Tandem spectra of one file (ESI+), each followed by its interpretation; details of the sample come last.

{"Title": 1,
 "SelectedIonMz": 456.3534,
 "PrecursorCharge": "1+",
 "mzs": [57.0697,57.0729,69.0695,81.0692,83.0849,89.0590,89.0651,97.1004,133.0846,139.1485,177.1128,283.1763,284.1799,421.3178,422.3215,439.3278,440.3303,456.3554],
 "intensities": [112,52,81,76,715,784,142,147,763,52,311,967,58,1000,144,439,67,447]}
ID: Small ions: 139.1485 C10H19+, 69.0695 C5H9+, 57.0697 C4H9+. It comes off at 80 s.

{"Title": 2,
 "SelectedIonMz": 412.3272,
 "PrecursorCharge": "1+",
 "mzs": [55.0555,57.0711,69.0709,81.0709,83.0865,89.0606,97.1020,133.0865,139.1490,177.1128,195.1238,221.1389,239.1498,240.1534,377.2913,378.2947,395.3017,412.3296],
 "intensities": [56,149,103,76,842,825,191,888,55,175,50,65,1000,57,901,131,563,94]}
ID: Small ions: 139.1490 C10H19+, 133.0865 C6H13O3+, 97.1020 C7H13+, 89.0606 C4H9O2+, 83.0865 C6H11+, 81.0709 C6H9+, 69.0709 C5H9+. Commonly read as 133.0865 (polyethylene glycol unit), 89.0606 (polyethylene glycol unit), though other structures fit. It comes off at 80 s.

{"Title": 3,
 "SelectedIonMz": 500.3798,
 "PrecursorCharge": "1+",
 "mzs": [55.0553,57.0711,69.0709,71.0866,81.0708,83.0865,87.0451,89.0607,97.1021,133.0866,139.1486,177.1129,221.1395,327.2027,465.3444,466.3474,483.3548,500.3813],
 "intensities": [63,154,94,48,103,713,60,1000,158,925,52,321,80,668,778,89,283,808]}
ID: Small ions: 139.1486 C10H19+, 133.0866 C6H13O3+, 97.1021 C7H13+, 89.0607 C4H9O2+, 87.0451 C4H7O2+, 83.0865 C6H11+, 81.0708 C6H9+, 69.0709 C5H9+. Commonly read as 133.0866 (polyethylene glycol unit), 89.0607 (polyethylene glycol unit), though other structures fit. It comes off at 81 s.

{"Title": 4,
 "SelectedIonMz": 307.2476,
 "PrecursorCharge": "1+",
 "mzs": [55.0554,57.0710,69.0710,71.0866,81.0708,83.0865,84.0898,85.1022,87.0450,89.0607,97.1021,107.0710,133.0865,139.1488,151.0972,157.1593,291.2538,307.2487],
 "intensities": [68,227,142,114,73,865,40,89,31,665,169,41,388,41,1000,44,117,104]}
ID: Small ions: 133.0865 C6H13O3+, 97.1021 C7H13+, 89.0607 C4H9O2+, 85.1022 C6H13+, 83.0865 C6H11+, 81.0708 C6H9+, 71.0866 C5H11+, 69.0710 C5H9+. Commonly read as 133.0865 (polyethylene glycol unit), 89.0607 (polyethylene glycol unit), though other structures fit. It comes off at 82 s.

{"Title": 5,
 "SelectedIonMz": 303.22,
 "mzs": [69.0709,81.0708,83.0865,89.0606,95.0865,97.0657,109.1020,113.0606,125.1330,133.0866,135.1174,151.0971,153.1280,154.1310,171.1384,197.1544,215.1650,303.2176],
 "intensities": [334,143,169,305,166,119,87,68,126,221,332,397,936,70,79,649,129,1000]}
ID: Small ions: 153.1280 C10H17O+, 125.1330 C9H17+, 109.1020 C8H13+, 97.0657 C6H9O+, 95.0865 C7H11+, 89.0606 C4H9O2+, 83.0865 C6H11+, 81.0708 C6H9+, 69.0709 C5H9+. Commonly read as 89.0606 (polyethylene glycol unit), though other structures fit. It comes off at 113 s.

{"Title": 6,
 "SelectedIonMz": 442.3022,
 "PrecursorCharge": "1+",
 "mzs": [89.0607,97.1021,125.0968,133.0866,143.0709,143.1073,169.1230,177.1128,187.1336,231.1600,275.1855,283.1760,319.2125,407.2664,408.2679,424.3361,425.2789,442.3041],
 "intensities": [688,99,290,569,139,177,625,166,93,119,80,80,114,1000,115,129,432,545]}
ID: Small ions: 143.1073 C8H15O2+, 143.0709 C7H11O3+, 133.0866 C6H13O3+, 125.0968 C8H13O+, 97.1021 C7H13+, 89.0607 C4H9O2+. Commonly read as 133.0866 (polyethylene glycol unit), 89.0607 (polyethylene glycol unit), though other structures fit. It comes off at 120 s.

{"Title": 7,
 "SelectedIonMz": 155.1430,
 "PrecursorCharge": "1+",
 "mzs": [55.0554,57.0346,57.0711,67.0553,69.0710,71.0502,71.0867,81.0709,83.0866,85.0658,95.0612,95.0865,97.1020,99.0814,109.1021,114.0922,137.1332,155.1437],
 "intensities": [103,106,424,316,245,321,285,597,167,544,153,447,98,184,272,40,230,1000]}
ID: Small ions: 137.1332 C10H17+, 109.1021 C8H13+, 99.0814 C6H11O+, 97.1020 C7H13+, 95.0865 C7H11+, 85.0658 C5H9O+, 83.0866 C6H11+, 81.0709 C6H9+, 71.0502 C4H7O+, 67.0553 C5H7+. It comes off at 122 s.

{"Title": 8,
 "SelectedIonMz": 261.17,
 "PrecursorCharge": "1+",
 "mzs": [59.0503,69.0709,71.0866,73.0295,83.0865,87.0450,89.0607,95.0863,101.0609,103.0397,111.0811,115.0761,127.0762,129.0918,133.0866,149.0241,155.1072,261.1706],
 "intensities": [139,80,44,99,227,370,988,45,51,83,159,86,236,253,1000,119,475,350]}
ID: Small ions: 133.0866 C6H13O3+, 129.0918 C7H13O2+, 127.0762 C7H11O2+, 115.0761 C6H11O2+, 111.0811 C7H11O+, 103.0397 C4H7O3+, 101.0609 C5H9O2+, 89.0607 C4H9O2+, 87.0450 C4H7O2+, 83.0865 C6H11+, 73.0295 C3H5O2+, 69.0709 C5H9+. Commonly read as 133.0866 (polyethylene glycol unit), 89.0607 (polyethylene glycol unit), though other structures fit. It comes off at 126 s.

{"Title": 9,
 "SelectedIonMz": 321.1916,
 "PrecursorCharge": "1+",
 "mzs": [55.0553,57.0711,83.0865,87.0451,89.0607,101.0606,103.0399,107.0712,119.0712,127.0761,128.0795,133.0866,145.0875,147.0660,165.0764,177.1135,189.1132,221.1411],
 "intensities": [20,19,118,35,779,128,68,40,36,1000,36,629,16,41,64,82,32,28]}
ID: Small ions: 133.0866 C6H13O3+, 127.0761 C7H11O2+, 103.0399 C4H7O3+, 101.0606 C5H9O2+, 89.0607 C4H9O2+, 83.0865 C6H11+. Commonly read as 133.0866 (polyethylene glycol unit), 89.0607 (polyethylene glycol unit), though other structures fit. It comes off at 129 s.

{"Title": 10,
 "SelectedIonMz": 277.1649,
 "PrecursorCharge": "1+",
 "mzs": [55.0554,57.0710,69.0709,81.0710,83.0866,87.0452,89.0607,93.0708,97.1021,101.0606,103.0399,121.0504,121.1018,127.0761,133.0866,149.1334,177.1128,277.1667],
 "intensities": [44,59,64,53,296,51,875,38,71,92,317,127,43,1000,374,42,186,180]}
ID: Small ions: 133.0866 C6H13O3+, 127.0761 C7H11O2+, 103.0399 C4H7O3+, 101.0606 C5H9O2+, 97.1021 C7H13+, 89.0607 C4H9O2+, 87.0452 C4H7O2+, 83.0866 C6H11+, 81.0710 C6H9+, 69.0709 C5H9+. Commonly read as 133.0866 (polyethylene glycol unit), 89.0607 (polyethylene glycol unit), though other structures fit. It comes off at 130 s.

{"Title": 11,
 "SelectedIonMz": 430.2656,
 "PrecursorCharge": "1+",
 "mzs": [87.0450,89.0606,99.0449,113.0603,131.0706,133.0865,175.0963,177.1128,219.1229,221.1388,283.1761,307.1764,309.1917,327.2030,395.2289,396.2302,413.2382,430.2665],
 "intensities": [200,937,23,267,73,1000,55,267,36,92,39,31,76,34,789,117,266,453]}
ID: Small ions: 133.0865 C6H13O3+, 113.0603 C6H9O2+, 89.0606 C4H9O2+, 87.0450 C4H7O2+. Commonly read as 133.0865 (polyethylene glycol unit), 89.0606 (polyethylene glycol unit), though other structures fit. It comes off at 131 s.

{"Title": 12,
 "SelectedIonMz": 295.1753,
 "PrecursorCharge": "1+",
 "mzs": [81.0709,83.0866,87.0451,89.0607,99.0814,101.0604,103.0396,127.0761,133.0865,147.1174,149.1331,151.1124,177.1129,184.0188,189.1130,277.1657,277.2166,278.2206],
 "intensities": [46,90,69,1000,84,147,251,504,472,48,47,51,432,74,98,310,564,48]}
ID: Small ions: 133.0865 C6H13O3+, 127.0761 C7H11O2+, 103.0396 C4H7O3+, 101.0604 C5H9O2+, 99.0814 C6H11O+, 89.0607 C4H9O2+, 87.0451 C4H7O2+, 83.0866 C6H11+. Commonly read as 133.0865 (polyethylene glycol unit), 89.0607 (polyethylene glycol unit), though other structures fit. It comes off at 132 s.

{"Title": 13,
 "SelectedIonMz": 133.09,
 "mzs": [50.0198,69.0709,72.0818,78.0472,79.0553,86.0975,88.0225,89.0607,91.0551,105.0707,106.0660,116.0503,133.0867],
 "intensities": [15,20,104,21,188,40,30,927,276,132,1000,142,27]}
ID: Small ions: 106.0660 C7H8N+, 105.0707 C8H9+, 91.0551 C7H7+, 79.0553 C6H7+. Commonly read as 91.0551 (benzyl or tropylium), though other structures fit. It comes off at 136 s.

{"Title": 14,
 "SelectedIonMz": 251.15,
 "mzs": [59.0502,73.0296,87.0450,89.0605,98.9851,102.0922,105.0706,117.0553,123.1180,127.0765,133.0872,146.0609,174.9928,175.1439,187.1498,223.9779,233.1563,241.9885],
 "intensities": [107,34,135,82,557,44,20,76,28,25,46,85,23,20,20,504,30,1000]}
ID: Small ions: 117.0553 C5H9O3+, 89.0605 C4H9O2+, 87.0450 C4H7O2+, 59.0502 C3H7O+. It comes off at 144 s.

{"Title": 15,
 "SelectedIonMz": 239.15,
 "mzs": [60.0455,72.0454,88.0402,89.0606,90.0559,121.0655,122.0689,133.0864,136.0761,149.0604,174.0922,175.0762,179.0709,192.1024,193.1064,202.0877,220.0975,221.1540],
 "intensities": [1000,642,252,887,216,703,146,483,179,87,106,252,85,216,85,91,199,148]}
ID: Small ions: 90.0559 C3H8NO2+, 89.0606 C4H9O2+, 88.0402 C3H6NO2+, 72.0454 C3H6NO+. Commonly read as 89.0606 (polyethylene glycol unit), though other structures fit. It comes off at 145 s.

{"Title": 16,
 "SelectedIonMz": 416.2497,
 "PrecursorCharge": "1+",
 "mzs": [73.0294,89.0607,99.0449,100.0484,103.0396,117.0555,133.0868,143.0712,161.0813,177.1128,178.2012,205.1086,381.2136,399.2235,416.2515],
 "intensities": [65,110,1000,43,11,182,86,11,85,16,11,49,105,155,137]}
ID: Small ions: 133.0868 C6H13O3+, 117.0555 C5H9O3+, 99.0449 C5H7O2+, 89.0607 C4H9O2+, 73.0294 C3H5O2+. It comes off at 146 s.

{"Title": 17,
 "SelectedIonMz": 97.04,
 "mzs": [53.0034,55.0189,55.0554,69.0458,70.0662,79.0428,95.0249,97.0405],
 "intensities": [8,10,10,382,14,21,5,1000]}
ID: Small ions: 69.0458 C3H5N2+. It comes off at 152 s.

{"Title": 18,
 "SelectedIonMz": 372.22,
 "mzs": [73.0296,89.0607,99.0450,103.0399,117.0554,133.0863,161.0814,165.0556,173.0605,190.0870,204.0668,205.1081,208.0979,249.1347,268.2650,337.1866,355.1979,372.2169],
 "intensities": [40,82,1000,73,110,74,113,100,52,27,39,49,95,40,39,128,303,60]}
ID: Small ions: 117.0554 C5H9O3+, 103.0399 C4H7O3+, 99.0450 C5H7O2+, 89.0607 C4H9O2+. It comes off at 156 s.

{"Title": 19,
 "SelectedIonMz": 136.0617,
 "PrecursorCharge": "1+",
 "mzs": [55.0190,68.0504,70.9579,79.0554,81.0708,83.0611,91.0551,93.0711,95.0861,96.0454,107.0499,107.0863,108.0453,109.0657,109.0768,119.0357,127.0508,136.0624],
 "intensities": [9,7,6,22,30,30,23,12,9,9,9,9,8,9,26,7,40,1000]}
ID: Small ions: 119.0357 C5H3N4+, 83.0611 C4H7N2+, 68.0504 C4H6N+. It comes off at 157 s.

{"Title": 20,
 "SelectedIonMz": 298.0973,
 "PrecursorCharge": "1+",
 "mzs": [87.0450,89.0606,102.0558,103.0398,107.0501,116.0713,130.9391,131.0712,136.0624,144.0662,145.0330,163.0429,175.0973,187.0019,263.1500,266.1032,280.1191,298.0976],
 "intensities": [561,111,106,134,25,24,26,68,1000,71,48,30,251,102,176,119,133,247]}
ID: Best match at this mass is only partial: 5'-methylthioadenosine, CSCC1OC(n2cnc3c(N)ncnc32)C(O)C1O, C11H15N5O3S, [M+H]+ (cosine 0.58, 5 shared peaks). Small ions: 144.0662 C6H10NO3+, 136.0624 C5H6N5+, 131.0712 C6H11O3+, 103.0398 C4H7O3+, 102.0558 C4H8NO2+, 89.0606 C4H9O2+, 87.0450 C4H7O2+. Commonly read as 136.0624 (protonated adenine), though other structures fit. It comes off at 166 s.

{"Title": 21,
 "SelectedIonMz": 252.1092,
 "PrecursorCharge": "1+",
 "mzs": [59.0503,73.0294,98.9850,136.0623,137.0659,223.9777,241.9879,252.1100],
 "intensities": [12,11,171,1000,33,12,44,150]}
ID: Small ions: 136.0623 C5H6N5+. Commonly read as 136.0623 (protonated adenine), though other structures fit. It comes off at 173 s.

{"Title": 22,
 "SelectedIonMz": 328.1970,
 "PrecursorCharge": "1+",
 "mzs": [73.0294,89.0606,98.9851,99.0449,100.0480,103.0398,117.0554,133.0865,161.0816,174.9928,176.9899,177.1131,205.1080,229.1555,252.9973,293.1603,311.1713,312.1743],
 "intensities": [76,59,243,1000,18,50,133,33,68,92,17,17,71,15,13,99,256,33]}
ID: Small ions: 117.0554 C5H9O3+, 103.0398 C4H7O3+, 99.0449 C5H7O2+, 89.0606 C4H9O2+, 73.0294 C3H5O2+. It comes off at 173 s.

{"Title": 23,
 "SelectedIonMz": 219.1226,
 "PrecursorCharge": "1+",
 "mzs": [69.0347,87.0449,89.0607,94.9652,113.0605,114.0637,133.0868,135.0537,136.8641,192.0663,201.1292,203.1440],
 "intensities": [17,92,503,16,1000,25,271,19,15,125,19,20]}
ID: Small ions: 133.0868 C6H13O3+, 113.0605 C6H9O2+, 89.0607 C4H9O2+, 87.0449 C4H7O2+. Commonly read as 133.0868 (polyethylene glycol unit), 89.0607 (polyethylene glycol unit), though other structures fit. It comes off at 174 s.

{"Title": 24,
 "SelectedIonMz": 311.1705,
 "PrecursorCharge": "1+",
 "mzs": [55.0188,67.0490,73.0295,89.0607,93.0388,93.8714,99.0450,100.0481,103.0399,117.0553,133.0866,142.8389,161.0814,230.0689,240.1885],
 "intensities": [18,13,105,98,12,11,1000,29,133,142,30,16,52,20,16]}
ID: Small ions: 117.0553 C5H9O3+, 103.0399 C4H7O3+, 99.0450 C5H7O2+, 89.0607 C4H9O2+, 73.0295 C3H5O2+. It comes off at 179 s.

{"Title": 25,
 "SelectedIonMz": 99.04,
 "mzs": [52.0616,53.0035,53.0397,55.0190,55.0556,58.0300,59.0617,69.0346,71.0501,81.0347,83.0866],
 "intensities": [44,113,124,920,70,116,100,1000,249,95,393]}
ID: Unknown. It comes off at 193 s.

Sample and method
Source: Mycobacterium_sp
Acquired on: Q Exactive
Preparation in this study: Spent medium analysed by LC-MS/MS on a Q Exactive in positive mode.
Sample: treatment: bacterial isolate incubation in plant exudates; method: Q Exactive, positive mode, LC-MS/MS; material: spent medium; strain: URHB0044
Study: Avena isolates exudates uptake
